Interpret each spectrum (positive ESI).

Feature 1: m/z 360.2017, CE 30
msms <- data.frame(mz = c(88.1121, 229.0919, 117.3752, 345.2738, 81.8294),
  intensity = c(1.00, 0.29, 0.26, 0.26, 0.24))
Tentative composition C17H30NO7+. This ion alone may not settle the call. Much of the strong signal is not assigned to this ion. The spectrum may be mixed. RT = 1057 s

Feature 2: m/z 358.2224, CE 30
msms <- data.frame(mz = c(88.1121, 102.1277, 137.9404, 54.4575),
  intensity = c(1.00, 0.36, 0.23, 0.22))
Tentative composition C18H32NO6+. This ion alone may not settle the call. Estimated probability 0.74. The spectrum may be mixed. RT = 1057 s.
Peak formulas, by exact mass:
  102.1277 C6H16N+
  88.1121 C5H14N+

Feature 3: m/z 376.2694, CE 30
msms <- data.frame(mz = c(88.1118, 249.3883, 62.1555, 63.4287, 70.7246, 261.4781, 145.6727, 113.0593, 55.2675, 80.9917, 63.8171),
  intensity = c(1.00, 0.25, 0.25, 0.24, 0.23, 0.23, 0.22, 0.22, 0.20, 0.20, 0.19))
Tentative composition C19H38NO6+. A better scan would help confirm this. Much of the strong signal is not assigned to this ion. The spectrum may be mixed. RT = 1057 s

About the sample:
Sample origin: Caenorhabditis elegans
Instrument: Thermo Orbitrap ID-X Tribrid
Sample: material: whole worms (day 1 adults); method: positive mode lipidomics, C18; genotype: osm-8(dr170) mutant; medium: NGM plates with OP50, 51 mM NaCl; time: day 1 adult; sample source: C.Elegans tissue
Project: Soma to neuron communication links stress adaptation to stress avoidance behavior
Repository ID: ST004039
